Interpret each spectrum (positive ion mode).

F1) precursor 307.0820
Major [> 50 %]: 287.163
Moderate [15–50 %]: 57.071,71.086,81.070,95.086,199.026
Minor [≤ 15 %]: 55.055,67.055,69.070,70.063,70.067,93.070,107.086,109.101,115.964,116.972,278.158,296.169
Fragments with one fitting formula: 109.101 C8H13+, 95.086 C7H11+, 93.070 C7H9+, 81.070 C6H9+, 71.086 C5H11+, 70.067 C4H8N+, 69.070 C5H9+, 67.055 C5H7+, 57.071 C4H9+, 55.055 C4H7+. RT = 527 s

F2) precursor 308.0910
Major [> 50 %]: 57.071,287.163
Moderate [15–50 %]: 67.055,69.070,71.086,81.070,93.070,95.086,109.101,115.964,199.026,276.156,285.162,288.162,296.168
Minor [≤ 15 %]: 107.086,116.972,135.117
Fragments with one fitting formula: 107.086 C8H11+, 95.086 C7H11+, 93.070 C7H9+, 81.070 C6H9+, 71.086 C5H11+, 69.070 C5H9+, 67.055 C5H7+, 57.071 C4H9+. RT = 527 s

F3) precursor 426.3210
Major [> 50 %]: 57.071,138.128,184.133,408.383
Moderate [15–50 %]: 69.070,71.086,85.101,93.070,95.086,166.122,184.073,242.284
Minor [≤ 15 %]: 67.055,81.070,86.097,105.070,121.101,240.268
Ion formula C24H44NO5+; adduct and structure open. A better scan would help confirm this. RT = 530 s.
Annotated peaks: m/z 242.284 C16H36N+ | m/z 240.268 C16H34N+ | m/z 184.133 C10H18NO2+ | m/z 166.122 C10H16NO+ | m/z 138.128 C9H16N+ | m/z 121.101 C9H13+ | m/z 105.070 C8H9+ | m/z 95.086 C7H11+ | m/z 93.070 C7H9+ | m/z 86.097 C5H12N+ | m/z 85.101 C6H13+ | m/z 81.070 C6H9+ | m/z 71.086 C5H11+ | m/z 69.070 C5H9+ | m/z 67.055 C5H7+ | m/z 57.071 C4H9+

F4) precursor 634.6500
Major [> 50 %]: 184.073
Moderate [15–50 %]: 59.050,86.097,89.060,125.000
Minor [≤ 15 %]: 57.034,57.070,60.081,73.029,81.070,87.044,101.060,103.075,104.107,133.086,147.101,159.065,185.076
Fragments with one fitting formula: 104.107 C5H14NO+, 89.060 C4H9O2+, 87.044 C4H7O2+, 86.097 C5H12N+, 73.029 C3H5O2+, 60.081 C3H10N+, 59.050 C3H7O+, 57.070 C4H9+. Commonly read as 89.060 (polyethylene glycol unit), though other structures fit. RT = 532 s

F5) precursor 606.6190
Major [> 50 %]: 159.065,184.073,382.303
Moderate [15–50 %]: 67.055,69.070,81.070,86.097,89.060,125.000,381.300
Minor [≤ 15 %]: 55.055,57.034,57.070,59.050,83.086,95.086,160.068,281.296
Fragments with one fitting formula: 95.086 C7H11+, 89.060 C4H9O2+, 86.097 C5H12N+, 83.086 C6H11+, 81.070 C6H9+, 69.070 C5H9+, 67.055 C5H7+, 59.050 C3H7O+, 57.070 C4H9+, 57.034 C3H5O+, 55.055 C4H7+. Commonly read as 89.060 (polyethylene glycol unit), though other structures fit. RT = 534 s

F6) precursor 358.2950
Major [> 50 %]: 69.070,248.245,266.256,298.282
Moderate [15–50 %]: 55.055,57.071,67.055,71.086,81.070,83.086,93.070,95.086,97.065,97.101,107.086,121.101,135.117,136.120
Ion formula C20H40NO4+; adduct and structure open. A better scan would help confirm this. RT = 543 s.
Annotated peaks: m/z 135.117 C10H15+ | m/z 121.101 C9H13+ | m/z 107.086 C8H11+ | m/z 97.101 C7H13+ | m/z 97.065 C6H9O+ | m/z 95.086 C7H11+ | m/z 93.070 C7H9+ | m/z 83.086 C6H11+ | m/z 81.070 C6H9+ | m/z 71.086 C5H11+ | m/z 69.070 C5H9+ | m/z 67.055 C5H7+ | m/z 57.071 C4H9+ | m/z 55.055 C4H7+

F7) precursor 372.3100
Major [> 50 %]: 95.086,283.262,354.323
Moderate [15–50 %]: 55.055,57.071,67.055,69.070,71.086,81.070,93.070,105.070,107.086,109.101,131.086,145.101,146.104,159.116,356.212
Best ion formula, uncertain: C21H42NO4+. RT = 556 s.
Annotated peaks: m/z 283.262 C18H35O2+ (loss of C3H7NO2) | m/z 159.116 C12H15+ | m/z 145.101 C11H13+ | m/z 131.086 C10H11+ | m/z 109.101 C8H13+ | m/z 107.086 C8H11+ | m/z 105.070 C8H9+ | m/z 95.086 C7H11+ | m/z 93.070 C7H9+ | m/z 81.070 C6H9+ | m/z 71.086 C5H11+ | m/z 69.070 C5H9+ | m/z 67.055 C5H7+ | m/z 57.071 C4H9+ | m/z 55.055 C4H7+

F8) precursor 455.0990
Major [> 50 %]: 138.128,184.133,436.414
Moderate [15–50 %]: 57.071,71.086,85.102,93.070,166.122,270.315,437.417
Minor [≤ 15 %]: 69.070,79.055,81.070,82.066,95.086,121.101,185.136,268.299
Fragments with one fitting formula: 95.086 C7H11+, 93.070 C7H9+, 85.102 C6H13+, 82.066 C5H8N+, 81.070 C6H9+, 79.055 C6H7+, 71.086 C5H11+, 69.070 C5H9+, 57.071 C4H9+. RT = 563 s

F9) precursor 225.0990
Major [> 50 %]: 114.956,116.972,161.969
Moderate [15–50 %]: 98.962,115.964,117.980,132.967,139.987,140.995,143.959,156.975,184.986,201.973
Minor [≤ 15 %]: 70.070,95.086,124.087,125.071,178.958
Likely inorganic or metal-containing ion. A better scan would help confirm this. RT = 570 s

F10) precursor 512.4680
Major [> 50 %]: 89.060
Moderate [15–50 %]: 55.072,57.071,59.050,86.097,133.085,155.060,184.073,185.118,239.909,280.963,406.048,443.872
Fragments with one fitting formula: 89.060 C4H9O2+, 86.097 C5H12N+, 59.050 C3H7O+, 57.071 C4H9+. Commonly read as 89.060 (polyethylene glycol unit), though other structures fit. RT = 572 s

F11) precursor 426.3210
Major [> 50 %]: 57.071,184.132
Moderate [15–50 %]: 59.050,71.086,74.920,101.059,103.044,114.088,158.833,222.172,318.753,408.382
Best ion formula, uncertain: C24H44NO5+. RT = 577 s.
Possible structures (probability): CC(C)(C)C(=O)N1CCC2(CC1)OCC(CCOC(=O)C(C(C)(C)C)C(C)(C)C)O2 as [M+H]+ 0.14 | heptadecyl 3,4,5-trihydroxybenzoate, CCCCCCCCCCCCCCCCCOC(=O)c1cc(O)c(O)c(O)c1 as [M+NH4]+ 0.05 | not listed 0.81
Annotated peaks: m/z 222.172 C10H24NO4+ | m/z 184.132 C10H18NO2+ | m/z 101.059 C5H9O2+ | m/z 71.086 C5H11+ | m/z 59.050 C3H7O+ | m/z 57.071 C4H9+

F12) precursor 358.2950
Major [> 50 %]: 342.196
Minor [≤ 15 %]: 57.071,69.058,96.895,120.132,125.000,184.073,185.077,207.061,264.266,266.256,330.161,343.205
Best ion formula, uncertain: C20H40NO4+. This ion alone may not settle the call. RT = 585 s

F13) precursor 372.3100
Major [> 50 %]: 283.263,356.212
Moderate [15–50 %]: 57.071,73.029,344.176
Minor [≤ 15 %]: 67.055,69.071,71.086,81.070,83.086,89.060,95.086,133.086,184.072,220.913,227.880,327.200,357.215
Best ion formula, uncertain: C21H42NO4+. A better scan would help confirm this. RT = 587 s.
Annotated peaks: m/z 283.263 C18H35O2+ (loss of C3H7NO2) | m/z 95.086 C7H11+ | m/z 83.086 C6H11+ | m/z 81.070 C6H9+ | m/z 73.029 C3H5O2+ | m/z 71.086 C5H11+ | m/z 69.071 C5H9+ | m/z 67.055 C5H7+ | m/z 57.071 C4H9+

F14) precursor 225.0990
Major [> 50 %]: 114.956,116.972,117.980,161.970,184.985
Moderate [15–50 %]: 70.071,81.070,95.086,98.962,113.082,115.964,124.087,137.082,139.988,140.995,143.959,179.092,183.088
Best ion formula, uncertain: C9H13N4O3+. The call may need more than this one scan. Much of the strong signal is not assigned to this ion. RT = 591 s

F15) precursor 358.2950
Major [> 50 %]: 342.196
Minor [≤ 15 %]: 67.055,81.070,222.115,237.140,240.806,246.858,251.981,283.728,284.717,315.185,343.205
Fragments with one fitting formula: 81.070 C6H9+, 67.055 C5H7+. RT = 612 s

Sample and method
Source: Papio
Mass spectrometer: Q Exactive
Preparation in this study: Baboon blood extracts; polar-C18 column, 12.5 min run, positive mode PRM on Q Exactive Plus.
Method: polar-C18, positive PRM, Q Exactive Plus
Material: blood
Title: Massive UTEP BB Pos PRM 04192019
